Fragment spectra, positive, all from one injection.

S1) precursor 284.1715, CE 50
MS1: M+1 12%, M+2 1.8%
(83.0603 6) (C4H7N2+)
(84.0807 60) (C5H10N+)
(93.0448 5) (C5H5N2+)
(95.0606 4) (C5H7N2+)
(110.0713 100) (C5H8N3+)
(156.0767 48) (C6H10N3O2+)
What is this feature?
[M+H]+ of C12H21N5O3; probably lysylhistidine, NCCCCC(N)C(=O)NC(Cc1cnc[nH]1)C(=O)O or a near isomer. Class: Carboxylic acids and derivatives. (p = 0.72). Observed at 17.6 min.
Structure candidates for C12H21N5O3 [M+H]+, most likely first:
  lysylhistidine, NCCCCC(N)C(=O)NC(Cc1cnc[nH]1)C(=O)O, p=0.72
  something else, p=0.28

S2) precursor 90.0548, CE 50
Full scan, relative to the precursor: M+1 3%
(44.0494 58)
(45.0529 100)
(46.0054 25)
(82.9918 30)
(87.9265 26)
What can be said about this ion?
Likely formula C3H7NO2 ([M+H]+, ion C3H8NO2+). Some main peaks are unassigned, so the spectrum may be mixed. Observed at 17.6 min.

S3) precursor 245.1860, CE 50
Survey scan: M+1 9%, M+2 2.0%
(69.0700 6) (C5H9+)
(70.0651 13) (C4H8N+)
(86.0964 100) (C5H12N+)
(120.0808 7) (C8H10N+)
(181.0976 5)
Identity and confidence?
[M+H]+ of C12H24N2O3; a weak lead is H-Leu-Ile-OH, CCC(C)C(NC(=O)C(N)CC(C)C)C(=O)O or something close to it. Class: Carboxylic acids and derivatives. (p = 0.58). Observed at 17.6 min.

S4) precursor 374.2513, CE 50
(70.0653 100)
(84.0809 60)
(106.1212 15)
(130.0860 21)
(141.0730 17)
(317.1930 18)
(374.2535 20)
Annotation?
Ranked ion formulas (unconfirmed): C23H36NOS+, score 0.25. Small ions: 130.0860 C6H12NO2+, 84.0809 C5H10N+, 70.0653 C4H8N+. Observed at 17.6 min.

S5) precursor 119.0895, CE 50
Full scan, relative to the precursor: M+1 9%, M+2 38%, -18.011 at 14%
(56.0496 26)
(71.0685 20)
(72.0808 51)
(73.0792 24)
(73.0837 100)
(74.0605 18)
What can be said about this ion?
Neutral losses: CH2O2 to 73.0837. Observed at 17.6 min.

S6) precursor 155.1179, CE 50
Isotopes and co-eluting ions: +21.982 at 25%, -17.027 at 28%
(43.9702 33)
(84.0810 89) (C5H10N+ (C3H5NO lost))
(86.0965 100) (C5H12N+ (C3H3NO lost))
(89.8731 26)
(110.0717 29)
(155.1187 60) (C8H15N2O+ (precursor))
What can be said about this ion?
Likely formula C8H14N2O ([M+H]+, ion C8H15N2O+). (p = 0.78). Observed at 17.6 min.

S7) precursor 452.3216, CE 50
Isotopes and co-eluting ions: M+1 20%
(83.0366 63)
(89.0598 100) (C4H9O2+)
(154.0616 62) (C8H10O3+•)
(366.6670 75)
Annotation?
Ion formula probably C22H46NO8+. This scan alone may not settle the call. (p = 0.89). Observed at 17.6 min.

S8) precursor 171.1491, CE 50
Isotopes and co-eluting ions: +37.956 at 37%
(46.0653 100) (C2H8N+)
(57.9757 30)
(60.9850 33)
(72.0445 61) (C3H6NO+ (C6H13N lost))
(72.0809 44) (C4H10N+ (C5H9NO lost))
(86.9362 28)
What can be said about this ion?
Likely formula C9H18N2O ([M+H]+, ion C9H19N2O+). (p = 0.80). Observed at 17.6 min.
Structure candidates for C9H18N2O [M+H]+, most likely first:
  CC(C)C(N)C(=O)N1CCCC1, p=0.14
  something else, p=0.86

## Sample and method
Source: Escherichia coli
MS platform: Thermo Orbitrap Exploris 240
Material: culture supernatant
Time: 0 h
Strain: clinical isolate
Dose: 4x MIC
Dataset: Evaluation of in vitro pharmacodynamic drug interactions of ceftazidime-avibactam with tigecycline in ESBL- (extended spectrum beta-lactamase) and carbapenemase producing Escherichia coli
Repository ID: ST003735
